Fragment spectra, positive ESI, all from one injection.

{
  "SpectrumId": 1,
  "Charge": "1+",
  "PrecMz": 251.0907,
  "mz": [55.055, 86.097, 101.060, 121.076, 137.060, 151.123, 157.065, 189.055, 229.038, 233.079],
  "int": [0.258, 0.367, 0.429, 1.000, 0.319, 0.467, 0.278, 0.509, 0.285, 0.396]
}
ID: By mass alone: 121.076 C7H9N2+, 86.097 C5H12N+, 55.055 C4H7+. Possible markers: 86.097 (leucine or isoleucine immonium). No formula scored well. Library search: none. Retention time: 1.4 min.

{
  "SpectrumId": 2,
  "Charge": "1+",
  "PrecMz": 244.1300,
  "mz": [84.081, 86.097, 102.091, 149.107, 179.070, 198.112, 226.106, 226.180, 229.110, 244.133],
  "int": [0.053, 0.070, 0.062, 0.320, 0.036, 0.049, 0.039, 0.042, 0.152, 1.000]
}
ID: By mass alone: 86.097 C5H12N+, 84.081 C5H10N+. Possible markers: 86.097 (leucine or isoleucine immonium), 84.081 (lysine or pipecolate immonium). No formula scored well. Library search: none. Retention time: 1.5 min.

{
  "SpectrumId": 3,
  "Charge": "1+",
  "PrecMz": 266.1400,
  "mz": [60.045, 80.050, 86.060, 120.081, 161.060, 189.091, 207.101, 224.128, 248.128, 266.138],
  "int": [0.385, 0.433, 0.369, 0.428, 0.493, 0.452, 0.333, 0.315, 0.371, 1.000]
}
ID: Best ion formula, uncertain: C14H20NO4+. This spectrum alone may not be enough to confirm it. Retention time: 1.6 min.
Assigned peaks: m/z 60.045 C2H6NO+ | m/z 80.050 C5H6N+ | m/z 86.060 C4H8NO+ | m/z 120.081 C8H10N+ | m/z 161.060 C10H9O2+ | m/z 189.091 C12H13O2+ (C2H7NO2 lost) | m/z 207.101 C12H15O3+ (C2H5NO lost) | m/z 224.128 C12H18NO3+ (C2H2O lost) | m/z 248.128 C14H18NO3+ (H2O lost) | m/z 266.138 C14H20NO4+ precursor

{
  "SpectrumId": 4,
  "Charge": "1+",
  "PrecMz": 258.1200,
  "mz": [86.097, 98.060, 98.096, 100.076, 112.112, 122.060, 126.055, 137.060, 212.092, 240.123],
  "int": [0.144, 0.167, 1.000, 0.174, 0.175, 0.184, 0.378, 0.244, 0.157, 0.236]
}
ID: By mass alone: 112.112 C7H14N+, 98.096 C6H12N+, 86.097 C5H12N+. No formula scored well. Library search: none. Retention time: 1.6 min.

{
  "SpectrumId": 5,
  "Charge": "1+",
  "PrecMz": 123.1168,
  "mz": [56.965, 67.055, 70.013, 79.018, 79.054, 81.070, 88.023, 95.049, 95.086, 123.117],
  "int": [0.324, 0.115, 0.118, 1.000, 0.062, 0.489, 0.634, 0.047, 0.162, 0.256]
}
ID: Best ion formula, uncertain: C9H15+. Some main peaks are unassigned, so the spectrum may be mixed. Retention time: 1.5 min.

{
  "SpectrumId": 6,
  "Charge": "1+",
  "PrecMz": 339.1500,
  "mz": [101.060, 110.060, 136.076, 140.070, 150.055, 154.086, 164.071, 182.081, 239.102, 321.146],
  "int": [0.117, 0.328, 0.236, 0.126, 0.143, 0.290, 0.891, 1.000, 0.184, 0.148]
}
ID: No formula scored well. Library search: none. Retention time: 1.5 min.

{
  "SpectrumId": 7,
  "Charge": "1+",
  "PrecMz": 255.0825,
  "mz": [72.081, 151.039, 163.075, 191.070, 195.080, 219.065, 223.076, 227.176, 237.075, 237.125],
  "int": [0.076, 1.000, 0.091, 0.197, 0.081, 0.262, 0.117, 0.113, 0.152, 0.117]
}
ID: Best ion formula, uncertain: C10H16NaO6+. Another ion of the same compound would help confirm this. Retention time: 1.5 min.
Assigned peaks: m/z 151.039 C8H7O3+ | m/z 163.075 C10H11O2+ (H5NaO4 lost) | m/z 237.075 C10H14NaO5+ (H2O lost)

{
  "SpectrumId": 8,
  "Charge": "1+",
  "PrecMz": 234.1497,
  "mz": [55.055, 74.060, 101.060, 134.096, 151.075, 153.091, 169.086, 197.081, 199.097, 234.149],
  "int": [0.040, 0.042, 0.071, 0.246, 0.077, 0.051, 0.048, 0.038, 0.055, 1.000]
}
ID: Best ion formula, uncertain: C14H20NO2+. Retention time: 1.6 min.
Assigned peaks: m/z 55.055 C4H7+ | m/z 74.060 C3H8NO+ | m/z 101.060 C5H9O2+ | m/z 134.096 C9H12N+ | m/z 151.075 C9H11O2+ (C5H9N lost) | m/z 153.091 C9H13O2+ (C5H7N lost) | m/z 234.149 C14H20NO2+ precursor

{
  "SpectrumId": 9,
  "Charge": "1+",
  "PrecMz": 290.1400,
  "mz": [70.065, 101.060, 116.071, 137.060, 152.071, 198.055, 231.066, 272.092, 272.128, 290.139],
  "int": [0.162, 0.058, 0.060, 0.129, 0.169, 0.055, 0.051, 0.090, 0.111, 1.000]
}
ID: Best ion formula, uncertain: C16H20NO4+. This spectrum alone may not be enough to confirm it. Retention time: 1.5 min.
Assigned peaks: m/z 70.065 C4H8N+ | m/z 101.060 C5H9O2+ | m/z 116.071 C5H10NO2+ | m/z 137.060 C8H9O2+ | m/z 152.071 C8H10NO2+ | m/z 231.066 C13H11O4+ (C3H9N lost) | m/z 272.128 C16H18NO3+ (H2O lost) | m/z 290.139 C16H20NO4+ precursor

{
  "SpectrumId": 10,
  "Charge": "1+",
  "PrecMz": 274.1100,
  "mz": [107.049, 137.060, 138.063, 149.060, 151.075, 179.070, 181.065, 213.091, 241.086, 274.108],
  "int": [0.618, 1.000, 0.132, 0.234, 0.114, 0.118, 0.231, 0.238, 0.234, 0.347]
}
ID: Best ion formula, uncertain: C12H20NO4S+. Retention time: 1.6 min.
Assigned peaks: m/z 107.049 C7H7O+ | m/z 137.060 C8H9O2+ | m/z 149.060 C9H9O2+ | m/z 151.075 C9H11O2+ | m/z 179.070 C10H11O3+ (C2H9NOS lost) | m/z 274.108 C12H20NO4S+ precursor

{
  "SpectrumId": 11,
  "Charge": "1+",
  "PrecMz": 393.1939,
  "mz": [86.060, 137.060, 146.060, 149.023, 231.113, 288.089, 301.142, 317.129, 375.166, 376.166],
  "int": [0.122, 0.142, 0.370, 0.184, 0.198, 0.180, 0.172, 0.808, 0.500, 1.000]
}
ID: Best ion formula, uncertain: C22H25N4O3+. Retention time: 1.4 min.
Possible structures for C22H21N3O3 [M+NH4]+ (probability): COc1ccc2[nH]c(C=C3C(=O)Nc4ccccc43)c(CCNC(C)=O)c2c1 (in silico) 0.17 | not listed 0.83
Assigned peaks: m/z 86.060 C4H8NO+ | m/z 137.060 C8H9O2+ | m/z 146.060 C9H8NO+ | m/z 149.023 C8H5O3+ | m/z 231.113 C13H15N2O2+ | m/z 288.089 C18H12N2O2+• | m/z 301.142 C16H19N3O3+• | m/z 317.129 C20H17N2O2+ (C2H8N2O lost) | m/z 376.166 C22H22N3O3+ (NH3 lost)

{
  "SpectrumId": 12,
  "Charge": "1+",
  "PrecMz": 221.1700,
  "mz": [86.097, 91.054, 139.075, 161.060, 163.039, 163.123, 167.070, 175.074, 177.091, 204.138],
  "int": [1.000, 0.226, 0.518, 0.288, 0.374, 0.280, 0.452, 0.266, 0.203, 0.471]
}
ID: By mass alone: 86.097 C5H12N+. Possible markers: 86.097 (leucine or isoleucine immonium). No formula scored well. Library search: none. Retention time: 1.6 min.

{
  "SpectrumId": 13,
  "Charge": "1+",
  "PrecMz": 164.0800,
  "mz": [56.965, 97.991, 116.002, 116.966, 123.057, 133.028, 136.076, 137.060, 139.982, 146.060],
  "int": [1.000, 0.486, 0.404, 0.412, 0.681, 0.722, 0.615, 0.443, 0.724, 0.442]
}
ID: No formula scored well. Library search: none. Retention time: 1.4 min.

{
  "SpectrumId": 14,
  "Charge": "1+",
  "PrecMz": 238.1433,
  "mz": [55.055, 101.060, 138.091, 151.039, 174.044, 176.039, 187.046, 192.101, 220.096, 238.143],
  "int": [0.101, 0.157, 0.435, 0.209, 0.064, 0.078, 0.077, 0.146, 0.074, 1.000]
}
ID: Best ion formula, uncertain: C13H20NO3+. Retention time: 1.5 min.
Possible structures for C13H19NO3 [M+H]+ (probability): 7-Angelylretronecine, CC=C(C)C(=O)OC1CCN2CC=C(CO)C12 0.14 | CC=C(C)C(=O)OCC1=CCC2CCC(O)N12 0.07 | CC=C(C)C(=O)OCC1=CCN2CCC(O)C12 0.04 | not listed 0.75
Assigned peaks: m/z 55.055 C4H7+ | m/z 101.060 C5H9O2+ | m/z 138.091 C8H12NO+ | m/z 151.039 C8H7O3+ (C5H13N lost) | m/z 192.101 C11H14NO2+ (C2H6O lost) | m/z 238.143 C13H20NO3+ precursor

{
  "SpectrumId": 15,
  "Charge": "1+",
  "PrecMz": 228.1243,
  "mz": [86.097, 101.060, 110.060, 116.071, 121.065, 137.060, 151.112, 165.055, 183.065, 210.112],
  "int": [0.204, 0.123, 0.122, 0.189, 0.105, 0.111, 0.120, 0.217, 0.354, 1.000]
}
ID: Likely formula C11H17NO4 ([M+H]+, ion C11H18NO4+). Retention time: 1.5 min.
Assigned peaks: m/z 86.097 C5H12N+ | m/z 101.060 C5H9O2+ | m/z 110.060 C6H8NO+ | m/z 116.071 C5H10NO2+ | m/z 121.065 C8H9O+ | m/z 137.060 C8H9O2+ (C3H9NO2 lost) | m/z 151.112 C10H15O+ (CH3NO3 lost) | m/z 165.055 C9H9O3+ (C2H9NO lost) | m/z 183.065 C9H11O4+ (C2H7N lost) | m/z 210.112 C11H16NO3+ (H2O lost)

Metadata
Organism or sample type: Homo sapiens
MS platform: Q Exactive
Extract: ethanol-water (9:1)
Method: C18 positive ESI, Q Exactive
Material: feces
Clinical group: healthy
Data set: Amerindians UrbanizationGradient
